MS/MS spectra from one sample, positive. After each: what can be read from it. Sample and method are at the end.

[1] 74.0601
55.0550 10
56.0499 419 C3H6N+
57.0339 158 C3H5O+
58.0296 65 C2H4NO+
59.5193 13
59.5220 65
68.5273 15
71.0298 19
71.5308 13
74.0602 999 C3H8NO+ (precursor)
Assignment: C3H8NO+; most likely C3H7NO as [M+H]+. No structure assigned. tR 4.6 min.
Ranked candidates for C3H7NO [M+H]+: Aminoacetone, CC(=O)CN 39%; Propanamide, CCC(N)=O 4%; 3-Aminopropanal, NCCC=O 3%; not listed 54%

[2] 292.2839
57.0703 988 C4H9+
67.0546 244 C5H7+
69.0705 107 C5H9+
71.0857 902 C5H11+
81.0699 419 C6H9+
83.0862 95 C6H11+
85.1012 217 C6H13+
89.0597 665
91.0551 170
93.0708 135 C7H9+
95.0854 173 C7H11+
97.0655 119 C6H9O+
97.1017 80 C7H13+
107.0702 836 C4H11O3+
107.0866 148 C8H11+
109.1024 122 C8H13+
119.0856 999
121.1011 210 C9H13+
123.1168 228 C9H15+
131.0871 87
133.1029 118
135.1171 423 C10H15+
141.1275 765 C9H17O+
149.1347 100
159.1192 116
209.1933 529
257.2301 408
275.2402 384
Assignment: Tentative composition C16H38NO3+. This ion alone may not settle the call. tR 4.6 min.

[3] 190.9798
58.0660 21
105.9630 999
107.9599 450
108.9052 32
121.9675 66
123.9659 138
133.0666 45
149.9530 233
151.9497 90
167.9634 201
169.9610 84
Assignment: Reads as inorganic or metal-containing ion. tR 4.7 min.

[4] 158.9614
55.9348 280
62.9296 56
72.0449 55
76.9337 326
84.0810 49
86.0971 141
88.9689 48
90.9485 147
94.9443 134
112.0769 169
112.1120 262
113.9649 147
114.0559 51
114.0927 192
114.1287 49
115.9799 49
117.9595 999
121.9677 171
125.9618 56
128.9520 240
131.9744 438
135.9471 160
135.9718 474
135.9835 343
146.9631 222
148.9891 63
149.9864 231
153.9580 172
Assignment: Reads as inorganic or metal-containing ion. This scan alone may not settle the call. tR 4.6 min.

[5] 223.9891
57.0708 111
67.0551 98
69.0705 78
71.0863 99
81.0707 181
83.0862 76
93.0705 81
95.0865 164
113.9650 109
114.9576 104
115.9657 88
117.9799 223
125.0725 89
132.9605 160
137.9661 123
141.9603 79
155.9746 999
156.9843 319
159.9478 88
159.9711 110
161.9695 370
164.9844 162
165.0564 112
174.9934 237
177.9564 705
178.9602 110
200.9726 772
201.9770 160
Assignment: Reads as inorganic or metal-containing ion. tR 4.7 min.

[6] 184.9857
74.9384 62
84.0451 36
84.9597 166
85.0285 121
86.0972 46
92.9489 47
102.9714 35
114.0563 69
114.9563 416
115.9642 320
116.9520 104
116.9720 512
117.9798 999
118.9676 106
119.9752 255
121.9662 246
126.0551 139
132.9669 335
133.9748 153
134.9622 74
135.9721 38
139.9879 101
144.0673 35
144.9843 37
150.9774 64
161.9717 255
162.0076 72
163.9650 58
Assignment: Reads as inorganic or metal-containing ion. tR 4.6 min.

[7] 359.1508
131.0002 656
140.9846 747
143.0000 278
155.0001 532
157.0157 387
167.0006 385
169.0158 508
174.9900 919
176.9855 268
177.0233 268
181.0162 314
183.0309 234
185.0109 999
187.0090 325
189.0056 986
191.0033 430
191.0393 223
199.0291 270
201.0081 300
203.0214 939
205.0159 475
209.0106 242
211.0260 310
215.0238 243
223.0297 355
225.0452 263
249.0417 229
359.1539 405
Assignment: Reads as metal adduct ion. tR 4.8 min.

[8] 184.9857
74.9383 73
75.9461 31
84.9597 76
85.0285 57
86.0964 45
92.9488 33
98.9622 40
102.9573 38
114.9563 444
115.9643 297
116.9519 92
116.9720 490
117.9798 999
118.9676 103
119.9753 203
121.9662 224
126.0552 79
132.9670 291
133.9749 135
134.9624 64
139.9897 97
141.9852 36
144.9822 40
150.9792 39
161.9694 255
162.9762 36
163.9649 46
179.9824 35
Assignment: Reads as inorganic or metal-containing ion. tR 5.0 min.

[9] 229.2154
55.0549 134 C4H7+
55.0649 43
57.0703 999 C4H9+
67.8989 53
69.0707 262 C5H9+
71.0858 585 C5H11+
81.0706 78 C6H9+
83.0861 139 C6H11+
85.1019 306 C6H13+
89.0606 322
95.0862 99 C7H11+
97.1017 65 C7H13+
103.0762 241 C5H11O2+
117.0929 65
121.9738 68
130.9680 409
131.1084 61
144.8792 59
165.9637 94
197.9883 66
229.2181 123 C14H29O2+ (precursor)
Assignment: Tentatively Myristic acid, CCCCCCCCCCCCCC(=O)O or a related isomer (C14H28O2, [M+H]+). Class: Fatty Acyls. tR 4.9 min.
Ranked candidates for C14H28O2 [M+H]+: Myristic acid, CCCCCCCCCCCCCC(=O)O 29%; not listed 71%

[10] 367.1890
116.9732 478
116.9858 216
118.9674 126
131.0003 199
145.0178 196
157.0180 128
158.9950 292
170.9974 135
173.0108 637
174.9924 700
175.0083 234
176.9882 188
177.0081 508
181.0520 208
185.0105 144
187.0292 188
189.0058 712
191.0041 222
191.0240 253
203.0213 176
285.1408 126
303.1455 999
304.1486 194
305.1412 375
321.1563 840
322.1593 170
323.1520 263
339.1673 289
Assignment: No confident match or formula. tR 4.9 min.

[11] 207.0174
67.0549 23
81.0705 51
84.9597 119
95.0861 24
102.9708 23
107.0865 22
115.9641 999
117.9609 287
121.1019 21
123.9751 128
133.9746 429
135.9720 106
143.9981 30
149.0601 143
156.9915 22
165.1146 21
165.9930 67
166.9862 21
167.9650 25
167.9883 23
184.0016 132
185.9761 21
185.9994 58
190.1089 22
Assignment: Reads as inorganic or metal-containing ion. tR 4.7 min.

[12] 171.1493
55.0551 46 C4H7+
69.0704 25
72.0446 520 C3H6NO+
83.0856 152 C6H11+
89.0709 872 C3H9N2O+
121.9594 47
126.0926 19
130.9597 37
131.9307 19
148.9444 31
148.9706 116
149.9407 106
171.1492 999 C9H19N2O+ (precursor)
Assignment: C9H19N2O+; most likely C9H18N2O as [M+H]+. No structure assigned. tR 4.8 min.
Ranked candidates for C9H18N2O [M+H]+: 3-Cyclohexyl-1,1-dimethylurea, CN(C)C(=O)NC1CCCCC1 27%; not listed 73%

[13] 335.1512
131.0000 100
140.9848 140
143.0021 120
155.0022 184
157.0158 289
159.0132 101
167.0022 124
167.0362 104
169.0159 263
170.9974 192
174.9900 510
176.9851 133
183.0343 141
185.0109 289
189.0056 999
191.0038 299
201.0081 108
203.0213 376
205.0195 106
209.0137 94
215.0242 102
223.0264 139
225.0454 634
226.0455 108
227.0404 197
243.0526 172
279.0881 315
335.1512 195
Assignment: Likely nickel adduct ion: NiC16H27N3O+. This scan alone may not settle the call. tR 4.9 min.

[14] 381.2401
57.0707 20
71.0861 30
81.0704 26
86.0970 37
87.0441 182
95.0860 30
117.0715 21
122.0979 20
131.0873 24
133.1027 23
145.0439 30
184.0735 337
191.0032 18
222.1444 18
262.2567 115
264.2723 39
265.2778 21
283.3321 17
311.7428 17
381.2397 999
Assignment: By mass alone: 95.0860 C7H11+, 87.0441 C4H7O2+, 86.0970 C5H12N+, 81.0704 C6H9+, 71.0861 C5H11+, 57.0707 C4H9+. tR 4.7 min.

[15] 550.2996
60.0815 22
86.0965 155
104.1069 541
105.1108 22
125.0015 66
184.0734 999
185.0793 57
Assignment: Tentative formulas, best first: C22H49NO12P+ 0.09. By mass alone: 104.1069 C5H14NO+, 86.0965 C5H12N+. Commonly read as 104.1069 (choline), though other structures fit. tR 4.6 min.

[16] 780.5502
60.0811 25
81.0700 21
86.0964 220 C5H12N+
124.9999 46 C2H6O4P+
146.9818 256
184.0734 999 C5H15NO4P+
185.0770 40
597.4838 24
Assignment: Tentatively the lipid PC 36:5 (C44H78NO8P, [M+H]+). tR 4.9 min.

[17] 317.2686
55.0549 91 C4H7+
57.0342 114 C3H5O+
57.0703 834 C4H9+
67.0551 305 C5H7+
69.0702 540 C5H9+
71.0858 810 C5H11+
81.0700 662 C6H9+
82.0737 55
83.0856 579 C6H11+
85.1012 478 C6H13+
89.0605 62
93.0710 63 C7H9+
95.0855 999 C7H11+
96.0894 78
97.1020 399 C7H13+
104.1079 56
109.1012 646 C8H13+
111.1178 219 C8H15+
119.0863 92 C9H11+
123.1182 213 C9H15+
137.1340 81
155.1446 87
214.2362 53
240.1019 76
281.2486 70 C18H33O2+
299.2577 651 C18H35O3+
300.2644 120
314.0353 76
Assignment: Tentatively the lipid MG 15:0 (C18H36O4, [M+H]+). tR 4.6 min.

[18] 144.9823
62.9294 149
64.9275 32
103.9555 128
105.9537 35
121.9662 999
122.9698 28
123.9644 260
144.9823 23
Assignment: Reads as inorganic or metal-containing ion. tR 4.5 min.

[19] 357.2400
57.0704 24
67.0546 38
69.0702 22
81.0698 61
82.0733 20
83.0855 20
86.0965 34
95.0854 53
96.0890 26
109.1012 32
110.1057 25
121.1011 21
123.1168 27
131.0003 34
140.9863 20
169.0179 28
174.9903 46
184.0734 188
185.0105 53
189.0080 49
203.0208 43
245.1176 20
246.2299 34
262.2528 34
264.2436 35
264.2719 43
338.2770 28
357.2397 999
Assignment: By mass alone: 123.1168 C9H15+, 121.1011 C9H13+, 109.1012 C8H13+, 95.0854 C7H11+, 86.0965 C5H12N+, 83.0855 C6H11+, 81.0698 C6H9+, 69.0702 C5H9+, 67.0546 C5H7+, 57.0704 C4H9+. tR 4.8 min.

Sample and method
Source: Mus musculus
Acquired on: Q-Exactive
Preparation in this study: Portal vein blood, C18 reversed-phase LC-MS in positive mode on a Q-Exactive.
Material: portal vein blood
Method: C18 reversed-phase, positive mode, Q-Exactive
Latitude and longitude as deposited: 32.84 N, 117.26 W
Time: 4 weeks
Medium: high-fat diet
Genotype: LDLR knockout
Treatment: air (control)
Dataset: Mouse Blood Metabolites
